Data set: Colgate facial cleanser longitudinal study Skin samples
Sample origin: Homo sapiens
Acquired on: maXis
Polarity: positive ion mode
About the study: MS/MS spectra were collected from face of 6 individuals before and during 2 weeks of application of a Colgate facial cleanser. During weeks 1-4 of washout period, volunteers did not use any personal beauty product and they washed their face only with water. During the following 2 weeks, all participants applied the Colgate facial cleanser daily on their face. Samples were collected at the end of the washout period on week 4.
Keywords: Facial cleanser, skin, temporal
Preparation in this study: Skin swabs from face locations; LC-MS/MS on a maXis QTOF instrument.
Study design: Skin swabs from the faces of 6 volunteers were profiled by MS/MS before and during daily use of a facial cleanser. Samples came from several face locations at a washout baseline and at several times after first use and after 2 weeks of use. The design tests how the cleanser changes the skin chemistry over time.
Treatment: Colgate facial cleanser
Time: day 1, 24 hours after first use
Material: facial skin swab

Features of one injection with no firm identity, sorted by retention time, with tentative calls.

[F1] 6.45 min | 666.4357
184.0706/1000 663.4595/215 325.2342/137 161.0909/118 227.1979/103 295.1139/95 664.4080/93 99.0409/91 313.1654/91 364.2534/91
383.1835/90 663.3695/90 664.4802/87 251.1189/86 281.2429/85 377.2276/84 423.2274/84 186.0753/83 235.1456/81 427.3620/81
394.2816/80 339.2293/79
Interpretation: Best ion formula, uncertain: C33H65NO10P+. A better scan would help confirm this.

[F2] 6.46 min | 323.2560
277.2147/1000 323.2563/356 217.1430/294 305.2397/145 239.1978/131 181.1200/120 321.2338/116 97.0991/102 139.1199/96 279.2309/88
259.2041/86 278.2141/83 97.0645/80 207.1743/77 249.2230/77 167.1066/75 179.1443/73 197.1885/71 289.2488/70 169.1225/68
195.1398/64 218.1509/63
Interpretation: Ion C20H35O3+, likely [M+H]+ of C20H34O3; structure open. Likely class: Fatty Acyls. Estimated probability 0.78.
Fragment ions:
- 323.2563 precursor
- 279.2309 C18H31O2+ (C2H4O lost)
- 277.2147 C18H29O2+ (C2H6O lost)
- 259.2041 C18H27O+ (C2H8O2 lost)
- 239.1978 C15H27O2+ (C5H8O lost)
- 207.1743 C14H23O+
- 197.1885 C13H25O+
- 169.1225 C10H17O2+
- 167.1066 C10H15O2+
- 97.0645 C6H9O+

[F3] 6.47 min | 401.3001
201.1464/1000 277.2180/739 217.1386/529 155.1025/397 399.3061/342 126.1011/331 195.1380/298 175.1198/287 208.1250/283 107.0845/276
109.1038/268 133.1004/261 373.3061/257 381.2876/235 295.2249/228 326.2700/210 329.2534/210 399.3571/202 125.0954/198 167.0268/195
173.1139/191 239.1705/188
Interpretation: Mass differences fit CO to 373.3061, C2H5NO2 to 326.2700. By mass alone: 133.1004 C10H13+.

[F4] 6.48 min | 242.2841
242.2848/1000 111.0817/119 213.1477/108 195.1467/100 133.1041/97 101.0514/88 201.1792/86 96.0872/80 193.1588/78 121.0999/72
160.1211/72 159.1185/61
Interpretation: Best ion formula, uncertain: C16H36N+.

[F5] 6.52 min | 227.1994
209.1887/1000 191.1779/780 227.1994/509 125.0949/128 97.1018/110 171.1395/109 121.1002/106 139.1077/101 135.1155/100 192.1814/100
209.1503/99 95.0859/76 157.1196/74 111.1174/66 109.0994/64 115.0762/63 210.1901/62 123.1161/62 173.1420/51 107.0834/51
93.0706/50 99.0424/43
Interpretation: [M+H]+ of C14H26O2; a weak lead is delta-Tetradecalactone, CCCCCCCCCC1CCCC(=O)O1 or something close to it. Estimated probability 0.51.
Ranked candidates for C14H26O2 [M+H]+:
- delta-Tetradecalactone, CCCCCCCCCC1CCCC(=O)O1, p=0.36
- gamma-Tetradecalactone, CCCCCCCCCCC1CCC(=O)O1, p=0.07
- 8-heptyloxocan-2-one, CCCCCCCC1CCCCCC(=O)O1, p=0.04
- none of these, p=0.53
Fragment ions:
- 227.1994 precursor
- 209.1887 C14H25O+ (H2O lost)
- 191.1779 C14H23+ (2 H2O lost)
- 125.0949 C8H13O+
- 123.1161 C9H15+
- 121.1002 C9H13+
- 115.0762 C6H11O2+
- 111.1174 C8H15+
- 99.0424 C5H7O2+
- 97.1018 C7H13+
- 95.0859 C7H11+
- 93.0706 C7H9+

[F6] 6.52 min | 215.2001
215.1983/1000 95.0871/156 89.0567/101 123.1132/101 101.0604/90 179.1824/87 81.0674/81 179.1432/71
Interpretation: Best ion formula, uncertain: C13H27O2+.

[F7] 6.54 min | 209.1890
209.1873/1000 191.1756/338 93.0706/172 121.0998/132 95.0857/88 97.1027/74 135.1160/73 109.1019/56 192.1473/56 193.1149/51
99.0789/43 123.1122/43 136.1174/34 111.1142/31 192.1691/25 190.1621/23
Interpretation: By mass alone: 109.1019 C8H13+, 95.0857 C7H11+, 93.0706 C7H9+.

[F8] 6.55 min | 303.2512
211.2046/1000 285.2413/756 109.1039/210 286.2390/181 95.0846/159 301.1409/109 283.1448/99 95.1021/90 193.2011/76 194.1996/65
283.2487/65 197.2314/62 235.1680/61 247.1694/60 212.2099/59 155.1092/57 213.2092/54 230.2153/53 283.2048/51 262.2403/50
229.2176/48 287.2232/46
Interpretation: Probably MG 14:0, C17H34O4, as [M+H]+. A better scan would help confirm this. Estimated probability 0.85.
Fragment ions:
- 285.2413 C17H33O3+ (H2O lost)
- 211.2046 C14H27O+ (C3H8O3 lost)
- 95.0846 C7H11+

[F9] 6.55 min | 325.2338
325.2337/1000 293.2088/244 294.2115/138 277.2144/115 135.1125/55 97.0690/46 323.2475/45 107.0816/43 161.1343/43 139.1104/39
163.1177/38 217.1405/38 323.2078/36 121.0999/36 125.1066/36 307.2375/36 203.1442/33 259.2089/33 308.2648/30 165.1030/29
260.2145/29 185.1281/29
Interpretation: Composition C19H33O4+; not identified further. A better scan would help confirm this.

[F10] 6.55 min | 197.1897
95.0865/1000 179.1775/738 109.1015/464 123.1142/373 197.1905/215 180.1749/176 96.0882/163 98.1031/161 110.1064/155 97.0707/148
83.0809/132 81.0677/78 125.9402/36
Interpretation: Composition C13H25O+; not identified further. A better scan would help confirm this. Estimated probability 0.98.
Fragment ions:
- 197.1905 precursor
- 179.1775 C13H23+ (H2O lost)
- 109.1015 C8H13+ (C5H12O lost)
- 95.0865 C7H11+

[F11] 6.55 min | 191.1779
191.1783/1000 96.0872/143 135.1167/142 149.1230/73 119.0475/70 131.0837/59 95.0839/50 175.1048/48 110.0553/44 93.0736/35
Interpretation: Best ion formula, uncertain: C14H23+. A better scan would help confirm this.

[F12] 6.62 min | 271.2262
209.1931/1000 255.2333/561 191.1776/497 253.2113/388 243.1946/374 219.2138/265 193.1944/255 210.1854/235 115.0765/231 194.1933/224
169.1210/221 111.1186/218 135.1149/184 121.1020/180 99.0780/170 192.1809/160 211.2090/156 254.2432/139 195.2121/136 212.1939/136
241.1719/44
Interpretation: Best ion formula, uncertain: C16H31O3+.

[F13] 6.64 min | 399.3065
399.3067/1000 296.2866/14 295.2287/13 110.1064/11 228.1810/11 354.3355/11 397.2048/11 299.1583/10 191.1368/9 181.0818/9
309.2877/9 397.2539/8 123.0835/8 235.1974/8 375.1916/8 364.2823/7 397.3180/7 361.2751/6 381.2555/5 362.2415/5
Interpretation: Composition C21H44NaO5+; not identified further. Another ion of the same compound would help confirm this.

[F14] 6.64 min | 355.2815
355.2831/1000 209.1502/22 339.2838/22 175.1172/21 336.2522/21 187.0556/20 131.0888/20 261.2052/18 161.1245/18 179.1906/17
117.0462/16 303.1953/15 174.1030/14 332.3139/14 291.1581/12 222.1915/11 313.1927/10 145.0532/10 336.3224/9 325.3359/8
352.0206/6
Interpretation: Best ion formula, uncertain: C21H39O4+. A better scan would help confirm this.

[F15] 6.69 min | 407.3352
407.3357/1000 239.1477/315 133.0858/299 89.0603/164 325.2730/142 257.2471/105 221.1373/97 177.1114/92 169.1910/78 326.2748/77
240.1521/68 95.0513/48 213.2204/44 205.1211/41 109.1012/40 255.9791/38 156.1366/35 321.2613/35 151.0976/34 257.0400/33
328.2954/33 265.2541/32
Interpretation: [M+H]+ of C22H46O6; a weak lead is Laureth-5, CCCCCCCCCCCCOCCOCCOCCOCCOCCO or something close to it. Likely class: Organooxygen compounds. Estimated probability 0.57.
Ranked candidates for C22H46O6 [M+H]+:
- Laureth-5, CCCCCCCCCCCCOCCOCCOCCOCCOCCO, p=0.57
- CCCCCCCCCC(C)COCCOCCOCCOCCOCCO, p=0.04
- CCCCCCCCC(C)CCOCCOCCOCCOCCOCCO, p=0.04
- none of these, p=0.35
Fragment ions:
- 407.3357 precursor
- 325.2730 C20H37O3+ (C2H10O3 lost)
- 321.2613 C17H37O5+ (C5H10O lost)
- 257.2471 C16H33O2+
- 239.1477 C10H23O6+
- 213.2204 C14H29O+
- 109.1012 C8H13+

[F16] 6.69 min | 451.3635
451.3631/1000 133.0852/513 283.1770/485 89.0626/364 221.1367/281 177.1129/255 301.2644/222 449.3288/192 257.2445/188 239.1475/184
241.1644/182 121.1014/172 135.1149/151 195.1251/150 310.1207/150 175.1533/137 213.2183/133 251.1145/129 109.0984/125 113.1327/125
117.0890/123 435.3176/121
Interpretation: Ion C24H51O7+, likely [M+H]+ of C24H50O7; structure open.

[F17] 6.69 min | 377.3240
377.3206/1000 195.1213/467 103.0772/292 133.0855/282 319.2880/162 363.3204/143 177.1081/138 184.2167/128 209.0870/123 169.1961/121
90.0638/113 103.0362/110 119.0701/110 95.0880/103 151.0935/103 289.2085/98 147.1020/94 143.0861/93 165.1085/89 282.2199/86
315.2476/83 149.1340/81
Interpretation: By mass alone: 143.0861 C11H11+, 119.0701 C5H11O3+.

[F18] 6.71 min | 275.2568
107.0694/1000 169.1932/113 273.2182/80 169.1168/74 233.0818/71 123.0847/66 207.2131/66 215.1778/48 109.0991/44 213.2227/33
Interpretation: [M+H]+ of C16H34O3; a weak lead is 2-(2-dodecoxyethoxy)ethanol, CCCCCCCCCCCCOCCOCCO or something close to it. A better scan would help confirm this. Estimated probability 0.61.
Ranked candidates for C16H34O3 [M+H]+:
- 2-(2-dodecoxyethoxy)ethanol, CCCCCCCCCCCCOCCOCCO, p=0.61
- none of these, p=0.39
Fragment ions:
- 169.1932 C12H25+
- 107.0694 C4H11O3+

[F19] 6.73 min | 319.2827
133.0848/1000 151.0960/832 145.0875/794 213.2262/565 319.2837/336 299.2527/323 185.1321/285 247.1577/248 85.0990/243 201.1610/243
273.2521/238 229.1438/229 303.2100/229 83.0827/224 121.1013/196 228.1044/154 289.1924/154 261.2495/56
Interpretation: Ion C18H39O4+, likely [M+H]+ of C18H38O4; structure open. Some main peaks are unassigned, so the spectrum may be mixed.

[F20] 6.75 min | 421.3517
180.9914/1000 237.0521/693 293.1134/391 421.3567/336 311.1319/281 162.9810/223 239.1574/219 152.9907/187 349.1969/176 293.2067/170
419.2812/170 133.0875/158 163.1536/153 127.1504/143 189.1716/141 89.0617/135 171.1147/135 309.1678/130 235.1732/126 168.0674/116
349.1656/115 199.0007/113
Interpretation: Best ion formula, uncertain: C23H49O6+. A better scan would help confirm this. Some main peaks are unassigned, so the spectrum may be mixed.

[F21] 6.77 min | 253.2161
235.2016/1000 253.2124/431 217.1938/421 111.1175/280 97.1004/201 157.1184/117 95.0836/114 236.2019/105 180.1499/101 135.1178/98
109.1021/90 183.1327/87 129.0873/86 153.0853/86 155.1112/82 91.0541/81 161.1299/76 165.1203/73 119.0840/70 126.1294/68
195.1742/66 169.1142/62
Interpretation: Best ion formula, uncertain: C16H29O2+.

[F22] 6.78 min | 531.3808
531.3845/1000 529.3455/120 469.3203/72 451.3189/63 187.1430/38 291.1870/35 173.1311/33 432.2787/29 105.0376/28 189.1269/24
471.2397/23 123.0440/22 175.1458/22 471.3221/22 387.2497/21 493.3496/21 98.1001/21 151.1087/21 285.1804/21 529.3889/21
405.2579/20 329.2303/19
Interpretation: Unassigned.
